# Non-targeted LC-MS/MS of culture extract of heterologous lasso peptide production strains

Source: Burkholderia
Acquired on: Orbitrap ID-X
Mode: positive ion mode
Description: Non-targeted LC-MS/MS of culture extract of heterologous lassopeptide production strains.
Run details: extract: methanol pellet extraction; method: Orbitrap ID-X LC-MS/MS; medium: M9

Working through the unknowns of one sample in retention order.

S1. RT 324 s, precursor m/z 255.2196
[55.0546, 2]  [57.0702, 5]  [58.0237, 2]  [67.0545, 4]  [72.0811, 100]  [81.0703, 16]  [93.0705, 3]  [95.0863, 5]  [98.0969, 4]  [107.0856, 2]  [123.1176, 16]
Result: Small ions: 72.0811 C4H10N+.

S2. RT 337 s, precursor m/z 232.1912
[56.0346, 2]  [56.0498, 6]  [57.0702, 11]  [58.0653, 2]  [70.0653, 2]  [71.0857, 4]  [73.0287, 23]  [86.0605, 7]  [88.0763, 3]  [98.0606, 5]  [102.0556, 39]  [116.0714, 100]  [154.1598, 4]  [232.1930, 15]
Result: Ion C12H26NO3+, likely [M+H]+ of C12H25NO3; structure open. Confidence 0.85.
Peak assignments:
  56.0498 C3H6N+
  57.0702 C4H9+
  73.0287 C3H5O2+
  86.0605 C4H8NO+
  98.0606 C5H8NO+
  102.0556 C4H8NO2+
  116.0714 C5H10NO2+
  154.1598 C10H20N+ (loss of C2H6O3)
  232.1930 C12H26NO3+ precursor

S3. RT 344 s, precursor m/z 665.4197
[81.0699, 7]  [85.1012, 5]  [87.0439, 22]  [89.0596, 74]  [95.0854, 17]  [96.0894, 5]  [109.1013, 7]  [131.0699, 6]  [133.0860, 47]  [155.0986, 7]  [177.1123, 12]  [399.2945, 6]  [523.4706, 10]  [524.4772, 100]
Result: Small ions: 133.0860 C6H13O3+, 109.1013 C8H13+, 95.0854 C7H11+, 89.0596 C4H9O2+, 87.0439 C4H7O2+, 81.0699 C6H9+. Commonly read as 133.0860 (polyethylene glycol unit), 89.0596 (polyethylene glycol unit), though other structures fit.

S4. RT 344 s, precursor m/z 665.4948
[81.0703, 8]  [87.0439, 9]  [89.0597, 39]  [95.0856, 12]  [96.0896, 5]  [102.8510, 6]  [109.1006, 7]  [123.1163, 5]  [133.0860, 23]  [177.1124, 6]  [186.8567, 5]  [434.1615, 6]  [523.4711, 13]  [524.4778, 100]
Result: Tentative composition C35H71NO8P+. What was isolated is the M+1 isotope of that ion. Confidence 0.81.

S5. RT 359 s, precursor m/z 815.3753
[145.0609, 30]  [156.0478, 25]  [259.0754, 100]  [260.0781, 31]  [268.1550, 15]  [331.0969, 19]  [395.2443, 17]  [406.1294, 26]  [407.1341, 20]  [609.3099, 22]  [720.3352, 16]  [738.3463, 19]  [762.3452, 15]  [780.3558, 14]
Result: Small ions: 145.0609 C5H9N2O3+.

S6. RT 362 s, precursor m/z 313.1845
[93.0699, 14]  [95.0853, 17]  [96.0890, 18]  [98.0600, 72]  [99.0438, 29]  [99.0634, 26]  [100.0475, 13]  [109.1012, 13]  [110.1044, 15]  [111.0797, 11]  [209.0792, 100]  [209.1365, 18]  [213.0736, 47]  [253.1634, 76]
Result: Mass differences fit C2H4O2 to 253.1634, C8H13NO5 to 110.1044. Small ions: 109.1012 C8H13+, 99.0438 C5H7O2+, 98.0600 C5H8NO+, 95.0853 C7H11+, 93.0699 C7H9+.

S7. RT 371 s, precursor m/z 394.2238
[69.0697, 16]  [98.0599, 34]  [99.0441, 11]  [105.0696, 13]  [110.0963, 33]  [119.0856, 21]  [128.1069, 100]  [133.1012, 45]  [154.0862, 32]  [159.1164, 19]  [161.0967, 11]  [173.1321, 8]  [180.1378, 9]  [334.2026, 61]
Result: Tentatively Spliceostatin G, CC(=O)OC(C)C=CC(=O)NC1CC(C)C(CC=C(C)C=CC(=O)O)OC1C (C21H31NO6, [M+H]+). Confidence 0.66.
Peak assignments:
  69.0697 C5H9+
  98.0599 C5H8NO+
  99.0441 C5H7O2+
  105.0696 C8H9+
  110.0963 C7H12N+
  119.0856 C9H11+
  128.1069 C7H14NO+
  133.1012 C10H13+
  154.0862 C8H12NO2+
  159.1164 C12H15+
  161.0967 C11H13O+
  173.1321 C13H17+
  180.1378 C11H18NO+
  334.2026 C19H28NO4+ (loss of C2H4O2)
Structure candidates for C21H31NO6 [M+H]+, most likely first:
  Spliceostatin G, CC(=O)OC(C)C=CC(=O)NC1CC(C)C(CC=C(C)C=CC(=O)O)OC1C: 0.66
  not listed: 0.34

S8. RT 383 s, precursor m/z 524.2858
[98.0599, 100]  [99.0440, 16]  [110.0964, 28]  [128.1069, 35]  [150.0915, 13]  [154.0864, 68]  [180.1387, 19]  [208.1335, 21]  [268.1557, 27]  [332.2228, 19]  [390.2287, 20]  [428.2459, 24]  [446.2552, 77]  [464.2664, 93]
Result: Ion C27H42NO9+, likely [M+H]+ of C27H41NO9; structure open. Confidence 0.88.
Peak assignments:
  98.0599 C5H8NO+
  99.0440 C5H7O2+
  110.0964 C7H12N+
  128.1069 C7H14NO+
  150.0915 C9H12NO+
  154.0864 C8H12NO2+
  180.1387 C11H18NO+
  208.1335 C12H18NO2+
  332.2228 C20H30NO3+
  390.2287 C22H32NO5+
  446.2552 C25H36NO6+ (loss of C2H6O3)
Structure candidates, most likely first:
  CC(=O)OC(C)C=CC(=O)NC1CC(C)C(CC=C(C)C=CC2OC(C)(O)C(O)C3(CO3)C2O)OC1C as [M+H]+: 0.18
  CC(=O)OC(C)C=CC(=O)NC1CC(C)C(CC=C(C)C=CC2OC(C)(O)C(O)C(O)(CO)C2O)OC1C as [M+H-H2O]+: 0.09
  not listed: 0.73
